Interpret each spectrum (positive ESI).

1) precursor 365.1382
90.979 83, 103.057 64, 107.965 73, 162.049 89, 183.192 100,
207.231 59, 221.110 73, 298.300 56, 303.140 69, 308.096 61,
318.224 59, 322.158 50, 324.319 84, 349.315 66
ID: Tentative composition C20H22NaO5+. This scan alone may not settle the call. Much of the strong signal is not assigned to this ion. RT 716 s.

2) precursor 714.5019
96.879 12, 123.113 14, 135.118 12, 164.009 19, 252.878 12,
282.286 18, 306.888 12, 339.290 16 <C21H39O3+>, 444.278 12, 573.474 12,
575.508 62, 576.498 29, 577.519 100, 578.528 16 <C33H73NO4P+>
ID: Tentative composition C37H74NNaO8P+. This scan alone may not settle the call. Estimated probability 0.71. RT 798 s.

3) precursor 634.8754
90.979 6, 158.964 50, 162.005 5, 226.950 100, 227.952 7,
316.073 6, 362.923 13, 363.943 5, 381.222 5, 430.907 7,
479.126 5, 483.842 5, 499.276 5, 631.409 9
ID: Reads as inorganic or metal-containing ion. This scan alone may not settle the call. Estimated probability 0.78. RT 792 s.

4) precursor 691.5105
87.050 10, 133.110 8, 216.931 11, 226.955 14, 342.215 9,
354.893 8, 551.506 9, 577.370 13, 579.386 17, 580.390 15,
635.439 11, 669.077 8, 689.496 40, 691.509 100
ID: Tentative composition C39H72NaO8+. This ion alone may not settle the call. RT 744 s.

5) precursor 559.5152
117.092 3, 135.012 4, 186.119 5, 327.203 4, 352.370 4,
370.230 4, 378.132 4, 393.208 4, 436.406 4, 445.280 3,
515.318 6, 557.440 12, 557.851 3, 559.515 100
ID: Tentative composition C34H68N2NaO2+. This ion alone may not settle the call. RT 633 s.

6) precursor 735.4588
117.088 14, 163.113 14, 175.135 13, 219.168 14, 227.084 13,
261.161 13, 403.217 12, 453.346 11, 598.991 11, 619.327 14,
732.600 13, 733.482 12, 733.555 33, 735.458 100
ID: No annotation. RT 706 s.

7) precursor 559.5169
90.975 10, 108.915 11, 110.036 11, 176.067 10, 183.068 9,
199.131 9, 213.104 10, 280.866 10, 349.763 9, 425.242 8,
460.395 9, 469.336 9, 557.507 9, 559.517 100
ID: Tentative composition C34H68N2NaO2+. This ion alone may not settle the call. RT 666 s.

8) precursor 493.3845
88.080 9, 121.066 9 <C8H9O+>, 156.073 9, 202.088 9, 230.252 9,
269.136 29, 270.066 10, 286.971 11, 311.295 9 <C20H39O2+>, 371.167 10,
381.260 100 <C20H38NaO5+>, 382.260 10, 455.136 9, 493.385 92 <precursor>
ID: Ion C28H54NaO5+, likely [M+Na]+ of C28H54O5; structure open. This scan alone may not settle the call. Estimated probability 0.77. RT 684 s.
Candidates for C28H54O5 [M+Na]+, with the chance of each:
0.17 2-ethylhexyl 6-[6-(2-ethylhexoxy)-6-oxohexoxy]hexanoate, CCCCC(CC)COC(=O)CCCCCOCCCCCC(=O)OCC(CC)CCCC
0.83 something else

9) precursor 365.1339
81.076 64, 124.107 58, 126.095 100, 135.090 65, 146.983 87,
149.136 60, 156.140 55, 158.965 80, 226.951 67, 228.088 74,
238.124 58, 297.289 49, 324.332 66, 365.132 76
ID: Tentative composition C20H22NaO5+. This scan alone may not settle the call. Much of the strong signal is not assigned to this ion. RT 727 s.

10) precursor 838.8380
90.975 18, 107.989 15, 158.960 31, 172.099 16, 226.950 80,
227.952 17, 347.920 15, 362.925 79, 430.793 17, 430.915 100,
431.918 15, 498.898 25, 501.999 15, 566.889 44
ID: Probably not a sample metabolite as such: salt cluster ion, C12H12O24Na13+. This scan alone may not settle the call. Estimated probability 0.69. RT 794 s.

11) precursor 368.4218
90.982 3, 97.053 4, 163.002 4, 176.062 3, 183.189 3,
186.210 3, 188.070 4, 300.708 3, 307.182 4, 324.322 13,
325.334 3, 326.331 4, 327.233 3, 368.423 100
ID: Tentative composition C25H54N+. This scan alone may not settle the call. RT 750 s.

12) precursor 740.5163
120.966 44, 158.965 38, 164.009 100, 176.068 17 <C8H11NNaO2+>, 575.501 22,
577.516 50, 578.520 18, 597.478 22, 599.498 41 <C37H68NaO4+>, 600.500 21 <C38H66NO4+>,
696.469 34, 697.477 29 <C37H71NaO8P+ loss of C2H5N>, 737.481 17, 740.516 74 <precursor>
ID: Tentative composition C39H76NNaO8P+. This scan alone may not settle the call. Estimated probability 0.84. RT 794 s.

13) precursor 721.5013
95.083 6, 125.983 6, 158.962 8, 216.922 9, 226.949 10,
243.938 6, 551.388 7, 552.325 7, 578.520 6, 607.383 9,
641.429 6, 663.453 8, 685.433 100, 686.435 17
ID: Tentative composition C38H74O10P+. This scan alone may not settle the call. Much of the strong signal is not assigned to this ion. RT 783 s.

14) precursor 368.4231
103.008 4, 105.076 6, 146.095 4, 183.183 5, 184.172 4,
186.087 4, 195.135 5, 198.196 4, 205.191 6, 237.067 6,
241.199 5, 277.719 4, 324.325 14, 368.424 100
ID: Tentative composition C25H54N+. This scan alone may not settle the call. RT 657 s.

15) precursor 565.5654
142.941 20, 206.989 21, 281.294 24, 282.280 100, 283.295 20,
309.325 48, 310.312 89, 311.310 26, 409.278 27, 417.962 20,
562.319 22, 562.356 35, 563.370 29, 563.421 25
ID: Tentative composition C36H73N2O2+. Much of the strong signal is not assigned to this ion. RT 660 s.

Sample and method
Species: Pseudomonas aeruginosa
Acquired on: maXis
Preparation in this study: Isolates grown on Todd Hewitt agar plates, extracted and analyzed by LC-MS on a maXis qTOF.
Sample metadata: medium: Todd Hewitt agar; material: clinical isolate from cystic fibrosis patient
Project: CF Strains Todd Hewitt Agar
MassIVE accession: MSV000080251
